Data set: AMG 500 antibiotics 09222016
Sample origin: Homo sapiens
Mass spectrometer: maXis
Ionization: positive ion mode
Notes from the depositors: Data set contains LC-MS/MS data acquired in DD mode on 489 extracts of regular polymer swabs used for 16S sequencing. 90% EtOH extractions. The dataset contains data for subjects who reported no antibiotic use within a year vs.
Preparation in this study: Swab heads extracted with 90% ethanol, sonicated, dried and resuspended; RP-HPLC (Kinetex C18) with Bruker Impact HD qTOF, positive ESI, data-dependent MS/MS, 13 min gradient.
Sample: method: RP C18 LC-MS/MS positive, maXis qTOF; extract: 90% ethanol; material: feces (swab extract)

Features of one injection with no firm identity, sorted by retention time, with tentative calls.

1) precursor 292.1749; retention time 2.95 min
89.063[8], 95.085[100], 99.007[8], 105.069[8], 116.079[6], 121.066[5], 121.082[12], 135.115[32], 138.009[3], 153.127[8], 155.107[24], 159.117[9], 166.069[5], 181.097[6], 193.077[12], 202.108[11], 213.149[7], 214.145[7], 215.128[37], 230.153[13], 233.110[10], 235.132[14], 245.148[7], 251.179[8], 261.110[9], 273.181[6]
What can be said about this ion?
Tentative composition C13H26NO6+. Estimated probability 0.58.
Ranked candidates for C13H22O6 [M+NH4]+: 4,7-diacetyloxyheptyl acetate, CC(=O)OCCCC(CCCOC(C)=O)OC(C)=O 11% | something else 89%
Assigned peaks: m/z 95.085 C7H11+ | m/z 99.007 C4H3O3+ | m/z 121.066 C8H9O+ | m/z 153.127 C10H17O+ | m/z 155.107 C9H15O2+ | m/z 159.117 C12H15+ | m/z 202.108 C9H16NO4+ | m/z 213.149 C12H21O3+ | m/z 215.128 C11H19O4+

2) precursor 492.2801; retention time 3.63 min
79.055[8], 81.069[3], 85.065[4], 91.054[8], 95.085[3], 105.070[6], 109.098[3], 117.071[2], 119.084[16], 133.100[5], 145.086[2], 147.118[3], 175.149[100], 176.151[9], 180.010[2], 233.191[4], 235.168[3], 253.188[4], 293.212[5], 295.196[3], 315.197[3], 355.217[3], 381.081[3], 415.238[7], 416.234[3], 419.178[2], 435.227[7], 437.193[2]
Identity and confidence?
Ion C23H42NO10+, likely [M+NH4]+ of C23H38O10; structure open. Likely class: Carboxylic acids and derivatives. Estimated probability 0.82.
Ranked candidates for C23H38O10 [M+NH4]+: (4,6,7,9-tetraacetyloxy-5-propyldecan-2-yl) acetate, CCCC(C(CC(C)OC(C)=O)OC(C)=O)C(OC(C)=O)C(CC(C)OC(C)=O)OC(C)=O 9% | CCCC(CC(CC(CC(CC(C)OC(C)=O)OC(C)=O)OC(C)=O)OC(C)=O)OC(C)=O (in silico) 5% | something else 86%
Assigned peaks: m/z 79.055 C6H7+ | m/z 85.065 C5H9O+ | m/z 91.054 C7H7+ | m/z 105.070 C8H9+ | m/z 119.084 C9H11+ | m/z 175.149 C13H19+ | m/z 293.212 C18H29O3+

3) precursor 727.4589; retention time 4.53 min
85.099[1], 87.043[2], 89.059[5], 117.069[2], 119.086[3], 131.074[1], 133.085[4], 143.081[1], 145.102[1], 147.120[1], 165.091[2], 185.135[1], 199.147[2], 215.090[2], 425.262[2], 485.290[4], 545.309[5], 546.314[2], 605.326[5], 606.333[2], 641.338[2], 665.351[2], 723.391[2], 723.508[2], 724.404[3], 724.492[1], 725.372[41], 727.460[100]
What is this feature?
Fragments with one fitting formula: 119.086 C9H11+, 89.059 C4H9O2+, 87.043 C4H7O2+. No confident formula. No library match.

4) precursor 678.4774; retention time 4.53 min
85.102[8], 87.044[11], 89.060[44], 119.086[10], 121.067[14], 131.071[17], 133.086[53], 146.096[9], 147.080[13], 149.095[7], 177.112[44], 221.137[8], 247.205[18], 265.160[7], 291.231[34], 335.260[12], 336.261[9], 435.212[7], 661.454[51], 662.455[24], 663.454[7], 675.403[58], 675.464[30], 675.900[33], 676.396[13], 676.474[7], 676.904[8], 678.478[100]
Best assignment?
Tentative composition C35H68NO11+. Likely class: Phenol ethers. Estimated probability 0.83.
Assigned peaks: m/z 85.102 C6H13+ | m/z 87.044 C4H7O2+ | m/z 89.060 C4H9O2+ | m/z 119.086 C9H11+ | m/z 131.071 C6H11O3+ | m/z 133.086 C6H13O3+ | m/z 147.080 C10H11O+ | m/z 149.095 C10H13O+ | m/z 177.112 C8H17O4+ | m/z 247.205 C17H27O+ | m/z 265.160 C19H21O+ | m/z 291.231 C19H31O2+ | m/z 335.260 C24H33N+• | m/z 435.212 C19H33NO10+• | m/z 661.454 C35H65O11+ | m/z 678.478 C35H68NO11+ (precursor)

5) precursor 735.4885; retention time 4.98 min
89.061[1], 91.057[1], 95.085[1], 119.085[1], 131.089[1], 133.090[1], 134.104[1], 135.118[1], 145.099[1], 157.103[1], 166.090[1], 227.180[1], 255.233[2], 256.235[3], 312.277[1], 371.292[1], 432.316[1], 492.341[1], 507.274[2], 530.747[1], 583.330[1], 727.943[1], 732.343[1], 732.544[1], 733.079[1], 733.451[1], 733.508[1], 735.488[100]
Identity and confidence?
Ion formula C36H72NaO13+; adduct and structure open. This ion alone may not settle the call.

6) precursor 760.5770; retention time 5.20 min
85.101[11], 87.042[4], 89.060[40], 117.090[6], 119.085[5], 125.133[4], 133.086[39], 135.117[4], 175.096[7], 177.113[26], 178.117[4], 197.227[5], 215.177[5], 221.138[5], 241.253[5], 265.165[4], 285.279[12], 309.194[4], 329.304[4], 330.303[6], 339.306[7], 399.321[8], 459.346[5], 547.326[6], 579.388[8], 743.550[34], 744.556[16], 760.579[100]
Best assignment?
Ion C38H82NO13+, likely [M+NH4]+ of C38H78O13; structure open. Likely class: Organooxygen compounds. Estimated probability 0.90.
Ranked candidates for C38H78O13 [M+NH4]+: CCCCCCCCCCCCCCOCCOCCOCCOCCOCCOCCOCCOCCOCCOCCOCCOCCO 25% | something else 75%
Assigned peaks: m/z 85.101 C6H13+ | m/z 89.060 C4H9O2+ | m/z 117.090 C6H13O2+ | m/z 119.085 C9H11+ | m/z 125.133 C9H17+ | m/z 133.086 C6H13O3+ | m/z 135.117 C10H15+ | m/z 175.096 C8H15O4+ | m/z 177.113 C8H17O4+ | m/z 197.227 C14H29+ | m/z 221.138 C10H21O5+ | m/z 241.253 C16H33O+ | m/z 265.165 C12H25O6+ | m/z 285.279 C18H37O2+ | m/z 329.304 C20H41O3+ | m/z 339.306 C25H39+ | m/z 743.550 C38H79O13+ | m/z 760.579 C38H82NO13+ (precursor)

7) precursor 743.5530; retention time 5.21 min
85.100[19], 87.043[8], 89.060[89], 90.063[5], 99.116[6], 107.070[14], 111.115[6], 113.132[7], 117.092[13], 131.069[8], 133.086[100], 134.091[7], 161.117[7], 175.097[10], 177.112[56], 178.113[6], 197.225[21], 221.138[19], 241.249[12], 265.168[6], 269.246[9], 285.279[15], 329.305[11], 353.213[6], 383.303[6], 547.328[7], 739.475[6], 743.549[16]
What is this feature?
Ion C38H79O13+, likely [M+H]+ of C38H78O13; structure open. Estimated probability 0.78.
Ranked candidates for C38H78O13 [M+H]+: CCCCCCCCCCCCCCOCCOCCOCCOCCOCCOCCOCCOCCOCCOCCOCCOCCO 46% | something else 54%
Assigned peaks: m/z 85.100 C6H13+ | m/z 87.043 C4H7O2+ | m/z 89.060 C4H9O2+ | m/z 99.116 C7H15+ | m/z 107.070 C4H11O3+ | m/z 113.132 C8H17+ | m/z 117.092 C6H13O2+ | m/z 131.069 C6H11O3+ | m/z 133.086 C6H13O3+ | m/z 161.117 C8H17O3+ | m/z 175.097 C8H15O4+ | m/z 177.112 C8H17O4+ | m/z 197.225 C14H29+ | m/z 221.138 C10H21O5+ | m/z 269.246 C17H33O2+ | m/z 285.279 C18H37O2+ | m/z 329.305 C20H41O3+ | m/z 353.213 C23H29O3+ | m/z 547.328 C24H51O13+ | m/z 743.549 C38H79O13+ (precursor)

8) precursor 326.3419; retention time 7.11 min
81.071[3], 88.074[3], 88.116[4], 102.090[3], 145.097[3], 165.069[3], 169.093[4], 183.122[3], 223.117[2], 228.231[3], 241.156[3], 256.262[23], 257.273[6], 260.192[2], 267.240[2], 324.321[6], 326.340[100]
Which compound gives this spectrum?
[M+H]+ of C21H43NO; probably amylamine-C16:0, CCCCCCCCCCCCCCCC(=O)NCCCCC or a near isomer.

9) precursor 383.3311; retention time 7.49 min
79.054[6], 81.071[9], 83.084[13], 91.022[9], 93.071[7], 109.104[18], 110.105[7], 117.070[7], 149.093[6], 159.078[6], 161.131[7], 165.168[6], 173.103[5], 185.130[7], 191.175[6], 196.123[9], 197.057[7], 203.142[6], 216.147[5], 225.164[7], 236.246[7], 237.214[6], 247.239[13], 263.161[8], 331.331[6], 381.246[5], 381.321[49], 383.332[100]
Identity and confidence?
Fragments with one fitting formula: 173.103 C6H13N4O2+, 117.070 C9H9+, 79.054 C6H7+. No confident formula. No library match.

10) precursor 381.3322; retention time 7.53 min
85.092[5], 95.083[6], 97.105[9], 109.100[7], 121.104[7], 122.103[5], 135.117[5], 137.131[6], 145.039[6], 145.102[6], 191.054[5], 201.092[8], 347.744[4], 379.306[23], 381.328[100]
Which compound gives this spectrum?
Fragments with one fitting formula: 145.102 C11H13+, 135.117 C10H15+. No confident formula. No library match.

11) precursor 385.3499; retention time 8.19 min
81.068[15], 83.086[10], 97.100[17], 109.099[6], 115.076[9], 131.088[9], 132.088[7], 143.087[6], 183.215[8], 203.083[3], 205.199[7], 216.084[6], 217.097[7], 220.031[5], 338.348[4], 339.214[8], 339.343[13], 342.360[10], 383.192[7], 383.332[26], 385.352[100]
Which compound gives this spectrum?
Losses from the precursor: CH2O2 to 339.343. Fragments with one fitting formula: 83.086 C6H11+. No confident formula. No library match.

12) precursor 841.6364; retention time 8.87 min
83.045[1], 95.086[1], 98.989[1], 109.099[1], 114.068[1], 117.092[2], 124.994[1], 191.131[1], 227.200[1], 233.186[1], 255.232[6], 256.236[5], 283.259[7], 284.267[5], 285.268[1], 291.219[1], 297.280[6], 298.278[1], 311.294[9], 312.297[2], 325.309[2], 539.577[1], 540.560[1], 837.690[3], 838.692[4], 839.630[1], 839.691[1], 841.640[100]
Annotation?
Fragments with one fitting formula: 117.092 C6H13O2+, 95.086 C7H11+. No confident formula. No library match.

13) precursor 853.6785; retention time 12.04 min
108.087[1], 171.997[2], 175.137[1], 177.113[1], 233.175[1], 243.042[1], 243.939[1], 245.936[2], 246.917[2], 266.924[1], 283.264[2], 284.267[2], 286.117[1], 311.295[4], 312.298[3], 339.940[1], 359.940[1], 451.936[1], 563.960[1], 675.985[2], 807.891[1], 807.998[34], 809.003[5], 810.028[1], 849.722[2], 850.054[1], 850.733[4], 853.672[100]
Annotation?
Tentative composition C48H94NaO10+. This ion alone may not settle the call.
